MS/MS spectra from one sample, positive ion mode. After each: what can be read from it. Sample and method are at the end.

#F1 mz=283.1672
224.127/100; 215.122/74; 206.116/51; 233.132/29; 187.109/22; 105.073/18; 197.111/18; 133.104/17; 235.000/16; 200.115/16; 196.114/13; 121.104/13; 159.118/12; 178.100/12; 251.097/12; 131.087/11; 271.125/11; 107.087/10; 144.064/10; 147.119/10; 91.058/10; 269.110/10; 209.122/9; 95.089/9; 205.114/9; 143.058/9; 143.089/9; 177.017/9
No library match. No confident formula. Small ions: 159.118 C12H15+, 107.087 C8H11+. Retention 5.1 min.

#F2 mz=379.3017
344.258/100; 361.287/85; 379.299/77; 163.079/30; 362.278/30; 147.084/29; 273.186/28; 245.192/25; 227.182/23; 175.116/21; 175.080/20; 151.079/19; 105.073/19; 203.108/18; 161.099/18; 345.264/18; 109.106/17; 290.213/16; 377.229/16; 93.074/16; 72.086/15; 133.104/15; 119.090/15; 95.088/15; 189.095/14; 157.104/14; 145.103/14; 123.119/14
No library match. No confident formula. Mass differences fit NH3 to 362.278. Small ions: 145.103 C11H13+. Retention 5.1 min.

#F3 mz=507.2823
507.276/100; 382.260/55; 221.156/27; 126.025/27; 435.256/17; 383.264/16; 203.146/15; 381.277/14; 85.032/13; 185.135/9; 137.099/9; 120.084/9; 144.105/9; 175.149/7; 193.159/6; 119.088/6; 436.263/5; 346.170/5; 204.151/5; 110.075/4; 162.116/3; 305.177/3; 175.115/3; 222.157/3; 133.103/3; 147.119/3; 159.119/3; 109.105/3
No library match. No confident formula. Small ions: 159.119 C12H15+, 147.119 C11H15+. Retention 4.3 min.

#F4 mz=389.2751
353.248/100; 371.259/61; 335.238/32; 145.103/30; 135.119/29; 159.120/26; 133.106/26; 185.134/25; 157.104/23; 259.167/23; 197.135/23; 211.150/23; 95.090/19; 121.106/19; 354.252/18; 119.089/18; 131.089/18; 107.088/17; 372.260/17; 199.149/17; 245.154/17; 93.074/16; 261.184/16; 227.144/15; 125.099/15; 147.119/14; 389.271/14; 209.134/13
[M+H-2H2O]+ of C24H40O6; probably CC(CCC(=O)O)C1CCC2C3C(O)C(O)C4CC(O)CCC4(C)C3CC(O)C12C or a near isomer. Likely class: Steroids and steroid derivatives. Estimated probability 0.81. Retention 4.8 min.
Candidates, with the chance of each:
  3beta,7alpha,12alpha-Trihydroxychol-5-en-24-oic Acid, CC(CCC(=O)O)C1CCC2C3C(O)C=C4CC(O)CCC4(C)C3CC(O)C12C as [M+H-H2O]+: 0.11
  CC(CCC(=O)O)C1CCC2C3C(O)C(O)C4CC(O)CCC4(C)C3CC(O)C12C as [M+H-2H2O]+: 0.05
  CC(CCC(=O)O)C1CCC2C3C(=O)C(O)C4CC(O)CCC4(C)C3CCC12C as [M+H-H2O]+: 0.04
  other: 0.80
Peaks:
  135.119 C10H15+
  145.103 C11H13+
  147.119 C11H15+
  185.134 C14H17+
  197.135 C15H17+ (loss of C9H20O4)
  199.149 C15H19+ (loss of C9H18O4)
  209.134 C16H17+ (loss of C8H20O4)
  211.150 C16H19+ (loss of C8H18O4)
  227.144 C16H19O+ (loss of C8H18O3)
  245.154 C16H21O2+ (loss of C8H16O2)
  261.184 C17H25O2+ (loss of C7H12O2)
  335.238 C24H31O+ (loss of 3 H2O)
  353.248 C24H33O2+ (loss of 2 H2O)
  371.259 C24H35O3+ (loss of H2O)
  389.271 C24H37O4+ (precursor)

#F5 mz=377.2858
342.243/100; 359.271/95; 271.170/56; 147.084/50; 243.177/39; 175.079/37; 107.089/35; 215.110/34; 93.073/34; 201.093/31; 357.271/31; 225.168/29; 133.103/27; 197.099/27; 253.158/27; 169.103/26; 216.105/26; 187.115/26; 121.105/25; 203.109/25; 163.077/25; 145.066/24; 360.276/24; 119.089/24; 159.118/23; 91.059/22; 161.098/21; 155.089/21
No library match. No confident formula. Small ions: 169.103 C13H13+, 159.118 C12H15+. Retention 4.8 min.

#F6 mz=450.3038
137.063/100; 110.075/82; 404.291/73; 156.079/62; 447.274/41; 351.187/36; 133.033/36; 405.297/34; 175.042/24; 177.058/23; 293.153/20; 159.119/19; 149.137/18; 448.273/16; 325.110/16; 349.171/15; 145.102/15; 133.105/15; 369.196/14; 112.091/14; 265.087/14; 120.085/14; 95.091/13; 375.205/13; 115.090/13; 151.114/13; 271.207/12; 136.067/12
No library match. No confident formula. Small ions: 159.119 C12H15+, 145.102 C11H13+. Retention 4.5 min.

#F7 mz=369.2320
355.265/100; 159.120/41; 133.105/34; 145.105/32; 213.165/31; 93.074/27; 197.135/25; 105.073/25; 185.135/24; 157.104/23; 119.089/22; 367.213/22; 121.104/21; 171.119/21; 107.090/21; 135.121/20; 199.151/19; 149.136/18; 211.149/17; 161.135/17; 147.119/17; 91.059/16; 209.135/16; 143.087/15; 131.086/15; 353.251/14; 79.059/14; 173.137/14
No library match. No confident formula. Small ions: 143.087 C11H11+, 131.086 C10H11+. Retention 4.8 min.

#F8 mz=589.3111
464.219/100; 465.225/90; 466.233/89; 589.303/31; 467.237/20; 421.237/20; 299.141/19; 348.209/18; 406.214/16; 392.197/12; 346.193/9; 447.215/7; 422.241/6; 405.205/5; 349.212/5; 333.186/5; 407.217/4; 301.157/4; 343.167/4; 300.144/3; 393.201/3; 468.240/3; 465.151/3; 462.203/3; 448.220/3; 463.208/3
C33H41N4O6+; most likely C33H40N4O6 as [M+H]+. No structure assigned. Likely class: Tetrapyrroles and derivatives. Estimated probability 0.87. Retention 4.9 min.
Candidates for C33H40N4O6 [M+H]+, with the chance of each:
  CC=C1C(=CC2=NC(=Cc3[nH]c(CC4NC(=O)C(CC)=C4C)c(C)c3CCC(=O)O)C(CCC(=O)O)=C2C)NC(=O)C1C (in silico): 0.13
  other: 0.87
Peaks:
  299.141 C17H19N2O3+
  346.193 C22H24N3O+
  348.209 C22H26N3O+
  392.197 C23H26N3O3+ (loss of C10H15NO3)
  406.214 C24H28N3O3+ (loss of C9H13NO3)
  447.215 C28H31O5+ (loss of C5H10N4O)
  464.219 C26H30N3O5+ (loss of C7H11NO)
  466.233 C26H32N3O5+ (loss of C7H9NO)
  589.303 C33H41N4O6+ (precursor)

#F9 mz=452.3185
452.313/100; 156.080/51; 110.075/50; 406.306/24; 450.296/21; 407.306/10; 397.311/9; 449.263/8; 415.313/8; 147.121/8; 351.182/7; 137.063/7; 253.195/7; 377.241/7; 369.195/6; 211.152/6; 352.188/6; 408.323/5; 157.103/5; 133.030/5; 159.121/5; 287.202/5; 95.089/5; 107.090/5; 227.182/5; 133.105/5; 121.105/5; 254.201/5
Ion formula probably C24H42N3O5+. This scan alone may not settle the call. Estimated probability 0.57. Retention 4.6 min.
Peaks:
  133.030 C8H5O2+
  156.080 C11H10N+
  157.103 C12H13+
  227.182 C17H23+
  253.195 C14H25N2O2+ (loss of C10H17NO3)
  287.202 C19H27O2+ (loss of C5H15N3O3)
  352.188 C17H26N3O5+ (loss of C7H16)
  397.311 C22H41N2O4+ (loss of C2HNO)
  406.306 C23H40N3O3+ (loss of CH2O2)
  408.323 C23H42N3O3+ (loss of CO2)
  452.313 C24H42N3O5+ (precursor)

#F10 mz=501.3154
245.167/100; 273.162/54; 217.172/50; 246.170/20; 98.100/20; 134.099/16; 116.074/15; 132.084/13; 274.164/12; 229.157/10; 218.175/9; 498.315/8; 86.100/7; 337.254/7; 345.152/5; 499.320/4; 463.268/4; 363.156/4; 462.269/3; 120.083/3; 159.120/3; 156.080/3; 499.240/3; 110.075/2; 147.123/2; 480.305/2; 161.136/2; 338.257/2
Ion formula probably C21H41N8O6+. The call may need more than this one scan. Estimated probability 0.63. Retention 4.6 min.
Peaks:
  217.172 C14H21N2+
  229.157 C11H21N2O3+
  245.167 C15H21N2O+
  273.162 C16H21N2O2+
  345.152 C12H21N6O6+ (loss of C9H20N2)

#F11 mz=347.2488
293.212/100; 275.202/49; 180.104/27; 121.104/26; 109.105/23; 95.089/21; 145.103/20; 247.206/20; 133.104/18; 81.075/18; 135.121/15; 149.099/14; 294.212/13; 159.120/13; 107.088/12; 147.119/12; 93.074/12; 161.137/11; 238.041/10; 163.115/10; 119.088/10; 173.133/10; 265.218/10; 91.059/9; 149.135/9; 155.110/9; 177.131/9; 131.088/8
C18H35O6+; most likely C18H34O6 as [M+H]+. No structure assigned. Some main peaks are unassigned, so the spectrum may be mixed. Retention 4.8 min.

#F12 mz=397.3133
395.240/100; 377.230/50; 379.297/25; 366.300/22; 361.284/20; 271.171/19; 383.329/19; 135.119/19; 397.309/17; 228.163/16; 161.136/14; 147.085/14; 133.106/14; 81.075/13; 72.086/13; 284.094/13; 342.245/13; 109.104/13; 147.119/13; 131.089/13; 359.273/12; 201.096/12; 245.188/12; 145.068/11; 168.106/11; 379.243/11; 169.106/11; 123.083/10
Composition C27H41O2+; not identified further. This scan alone may not settle the call. Some main peaks are unassigned, so the spectrum may be mixed. Retention 4.8 min.

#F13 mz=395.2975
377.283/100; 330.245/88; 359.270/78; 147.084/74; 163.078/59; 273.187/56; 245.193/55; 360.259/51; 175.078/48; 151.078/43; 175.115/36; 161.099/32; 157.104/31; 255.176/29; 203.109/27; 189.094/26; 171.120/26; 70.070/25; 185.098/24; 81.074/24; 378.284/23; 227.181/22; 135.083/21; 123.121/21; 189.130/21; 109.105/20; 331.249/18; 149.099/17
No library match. No confident formula. Mass differences fit H2O + NH3 to 360.259. Retention 5.0 min.

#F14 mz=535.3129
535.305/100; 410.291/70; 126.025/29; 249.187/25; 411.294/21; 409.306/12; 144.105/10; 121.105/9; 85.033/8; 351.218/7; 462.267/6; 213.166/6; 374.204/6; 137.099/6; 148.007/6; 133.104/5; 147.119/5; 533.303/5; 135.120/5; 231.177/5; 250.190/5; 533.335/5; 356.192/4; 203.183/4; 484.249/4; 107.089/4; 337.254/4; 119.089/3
Ion formula probably C25H47N2O8S+. Estimated probability 0.64. Retention 4.7 min.
Candidates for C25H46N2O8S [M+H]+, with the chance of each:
  C[N+](C)(C)CC(CC(=O)[O-])OC(=O)CCCCCCCC=CCCCCCC(=O)NCCS(=O)(=O)O (in silico): 0.22
  other: 0.78
Peaks:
  119.089 C6H15S+
  133.104 C7H17S+
  147.119 C11H15+
  148.007 C4H6NO3S+
  203.183 C12H27S+
  213.166 C16H21+
  231.177 C16H23O+
  249.187 C16H25O2+
  356.192 C18H30NO4S+ (loss of C7H17NO4)
  374.204 C18H32NO5S+ (loss of C7H15NO3)
  410.291 C23H40NO5+ (loss of C2H7NO3S)
  535.305 C25H47N2O8S+ (precursor)

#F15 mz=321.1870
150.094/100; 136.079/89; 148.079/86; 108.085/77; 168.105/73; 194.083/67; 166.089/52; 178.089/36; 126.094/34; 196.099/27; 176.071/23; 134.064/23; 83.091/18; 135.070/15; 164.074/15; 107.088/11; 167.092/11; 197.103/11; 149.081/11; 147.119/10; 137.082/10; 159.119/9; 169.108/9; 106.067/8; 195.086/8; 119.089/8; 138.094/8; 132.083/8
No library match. No confident formula. Small ions: 159.119 C12H15+. Retention 4.3 min.

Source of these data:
Sample origin: Mus musculus
MS platform: impact
Preparation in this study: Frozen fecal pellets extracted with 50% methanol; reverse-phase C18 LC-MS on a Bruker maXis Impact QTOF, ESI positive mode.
Sample: material: feces; method: LC-MS C18 positive ESI, maXis Impact; extract: 50% methanol; treatment: uninfected control; health: healthy; infection phase: post; time: day 49 post-infection; latitude and longitude as deposited: 32.84 N, 117.26 W
Repository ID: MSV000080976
